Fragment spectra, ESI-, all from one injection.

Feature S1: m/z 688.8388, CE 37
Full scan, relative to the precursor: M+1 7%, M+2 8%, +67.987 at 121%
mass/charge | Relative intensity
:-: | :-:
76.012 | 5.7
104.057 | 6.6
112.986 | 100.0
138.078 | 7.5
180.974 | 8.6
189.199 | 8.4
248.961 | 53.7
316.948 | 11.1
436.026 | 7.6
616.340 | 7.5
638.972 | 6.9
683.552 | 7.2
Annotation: Reads as inorganic or metal-containing ion. Confidence 0.80. Observed at 1.9 min.

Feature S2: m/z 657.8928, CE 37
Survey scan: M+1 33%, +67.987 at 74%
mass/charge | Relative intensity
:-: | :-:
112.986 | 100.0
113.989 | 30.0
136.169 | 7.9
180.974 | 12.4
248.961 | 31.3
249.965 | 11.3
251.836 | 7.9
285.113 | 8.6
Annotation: Reads as inorganic or metal-containing ion. Confidence 0.80. Observed at 1.9 min.

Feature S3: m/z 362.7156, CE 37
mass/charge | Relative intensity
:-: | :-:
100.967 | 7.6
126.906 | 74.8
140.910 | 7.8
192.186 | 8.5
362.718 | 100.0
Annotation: Reads as inorganic or metal-containing ion. Confidence 0.65. Observed at 1.9 min.

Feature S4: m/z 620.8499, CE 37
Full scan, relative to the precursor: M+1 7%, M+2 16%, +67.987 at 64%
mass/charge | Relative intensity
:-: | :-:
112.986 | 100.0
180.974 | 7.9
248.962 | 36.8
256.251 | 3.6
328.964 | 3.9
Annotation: Reads as inorganic or metal-containing ion. Confidence 0.80. Observed at 1.9 min.

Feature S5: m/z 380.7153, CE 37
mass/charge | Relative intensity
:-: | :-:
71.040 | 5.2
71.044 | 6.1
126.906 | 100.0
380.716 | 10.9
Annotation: Reads as inorganic or metal-containing ion. Confidence 0.65. Observed at 1.9 min.

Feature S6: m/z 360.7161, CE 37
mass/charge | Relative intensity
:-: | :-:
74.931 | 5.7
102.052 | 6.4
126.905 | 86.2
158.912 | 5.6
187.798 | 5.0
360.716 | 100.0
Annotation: Reads as inorganic or metal-containing ion. Confidence 0.65. Observed at 1.9 min.

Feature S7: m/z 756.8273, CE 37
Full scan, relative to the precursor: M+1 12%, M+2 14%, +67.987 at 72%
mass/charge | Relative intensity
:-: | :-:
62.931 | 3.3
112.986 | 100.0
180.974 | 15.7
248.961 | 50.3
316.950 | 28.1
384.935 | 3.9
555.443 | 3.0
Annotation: Probably not a sample metabolite as such: salt cluster ion, C11H11O22Na8K2-. Confidence 0.86. Observed at 2.0 min.

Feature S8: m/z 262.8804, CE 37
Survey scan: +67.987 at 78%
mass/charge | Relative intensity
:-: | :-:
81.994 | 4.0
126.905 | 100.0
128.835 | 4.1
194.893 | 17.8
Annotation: Reads as inorganic or metal-containing ion. Confidence 0.65. Observed at 2.0 min.

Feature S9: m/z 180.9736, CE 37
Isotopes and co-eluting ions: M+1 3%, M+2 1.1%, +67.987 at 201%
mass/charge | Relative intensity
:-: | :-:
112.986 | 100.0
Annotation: Reads as inorganic or metal-containing ion. Confidence 0.80. Observed at 2.0 min.

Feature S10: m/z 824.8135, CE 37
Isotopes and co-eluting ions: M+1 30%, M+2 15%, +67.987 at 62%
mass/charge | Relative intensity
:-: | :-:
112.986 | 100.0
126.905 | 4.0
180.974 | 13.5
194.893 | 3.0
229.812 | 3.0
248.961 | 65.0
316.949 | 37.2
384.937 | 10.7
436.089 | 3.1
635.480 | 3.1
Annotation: Probably not a sample metabolite as such: salt cluster ion, C12H12O24Na9K2-. Confidence 0.88. Observed at 2.0 min.

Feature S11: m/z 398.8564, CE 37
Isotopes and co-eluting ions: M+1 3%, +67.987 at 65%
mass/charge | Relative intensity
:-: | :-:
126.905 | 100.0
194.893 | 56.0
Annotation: Reads as inorganic or metal-containing ion. Confidence 0.65. Observed at 2.0 min.

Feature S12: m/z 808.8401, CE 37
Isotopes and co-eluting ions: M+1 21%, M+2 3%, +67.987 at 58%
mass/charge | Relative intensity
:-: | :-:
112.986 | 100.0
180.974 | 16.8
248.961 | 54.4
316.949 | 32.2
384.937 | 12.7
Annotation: Probably not a sample metabolite as such: salt cluster ion, C12H12O24Na10K-. Confidence 0.84. Observed at 2.2 min.

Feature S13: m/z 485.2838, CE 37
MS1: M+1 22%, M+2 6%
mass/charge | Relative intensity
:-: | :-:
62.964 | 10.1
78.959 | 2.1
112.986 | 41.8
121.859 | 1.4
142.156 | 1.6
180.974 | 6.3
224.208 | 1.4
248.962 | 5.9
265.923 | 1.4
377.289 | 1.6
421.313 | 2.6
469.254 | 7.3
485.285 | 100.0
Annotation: Likely formula C29H43O4P ([M-H]-, ion C29H42O4P-). Observed at 2.2 min.

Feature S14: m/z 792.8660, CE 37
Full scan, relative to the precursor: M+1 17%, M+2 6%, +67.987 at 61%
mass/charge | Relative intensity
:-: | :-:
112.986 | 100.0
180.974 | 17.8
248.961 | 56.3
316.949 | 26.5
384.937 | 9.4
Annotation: Probably not a sample metabolite as such: salt cluster ion, C12H8O20F6Na9-. Confidence 0.64. Observed at 2.2 min.

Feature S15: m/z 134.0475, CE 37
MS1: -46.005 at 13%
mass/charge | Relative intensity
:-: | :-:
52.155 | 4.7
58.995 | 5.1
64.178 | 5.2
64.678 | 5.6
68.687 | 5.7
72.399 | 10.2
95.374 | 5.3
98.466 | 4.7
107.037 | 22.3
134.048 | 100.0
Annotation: The ion is C5H4N5-. This scan alone may not settle the call. Observed at 2.3 min.

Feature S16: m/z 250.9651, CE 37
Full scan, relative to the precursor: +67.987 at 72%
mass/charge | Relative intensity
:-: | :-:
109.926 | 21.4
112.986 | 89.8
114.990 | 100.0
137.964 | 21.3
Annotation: Reads as inorganic or metal-containing ion. Confidence 0.65. Observed at 2.3 min.

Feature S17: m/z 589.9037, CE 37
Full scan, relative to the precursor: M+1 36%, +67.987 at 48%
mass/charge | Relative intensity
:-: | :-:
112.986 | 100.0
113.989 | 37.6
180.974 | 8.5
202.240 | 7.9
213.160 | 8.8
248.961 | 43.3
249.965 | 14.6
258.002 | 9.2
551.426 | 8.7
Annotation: Reads as inorganic or metal-containing ion. Confidence 0.80. Observed at 2.3 min.

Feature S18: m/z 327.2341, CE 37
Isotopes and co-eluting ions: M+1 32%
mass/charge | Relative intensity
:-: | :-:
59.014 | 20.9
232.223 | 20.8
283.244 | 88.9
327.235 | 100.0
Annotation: A weak lead: FA 22:6, C22H32O2, [M-H]-. Confidence 0.56. Observed at 2.3 min.
Fragment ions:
327.235 = C22H31O2- (precursor)
283.244 = C21H31- (CO2 lost)
59.014 = C2H3O2-

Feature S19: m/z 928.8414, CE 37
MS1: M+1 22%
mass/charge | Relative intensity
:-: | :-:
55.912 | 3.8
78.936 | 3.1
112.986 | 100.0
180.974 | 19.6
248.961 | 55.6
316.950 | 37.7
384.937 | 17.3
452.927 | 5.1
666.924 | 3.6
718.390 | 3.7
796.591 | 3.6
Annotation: Probably not a sample metabolite as such: salt cluster ion, C14H10O24F6Na11-. Confidence 0.85. Observed at 2.3 min.

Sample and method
Sample origin: Mus musculus
Acquired on: Thermo Q Exactive Plus Orbitrap
Preparation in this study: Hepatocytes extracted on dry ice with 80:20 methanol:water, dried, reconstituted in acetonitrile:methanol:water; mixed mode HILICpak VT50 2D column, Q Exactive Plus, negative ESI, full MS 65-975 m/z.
Run details: treatment: 5 mM glutamine resupply after glutamine-free medium; time: 60 min after glutamine; material: primary hepatocytes; genotype: wild type; chromatography: Other; HILICpak VT50 2D column (150 mm x 2.0 mm, 5 µm particle size, Shodex, Japan)
Data set: GLS2KO vs WT mouse hepatocytes
Repository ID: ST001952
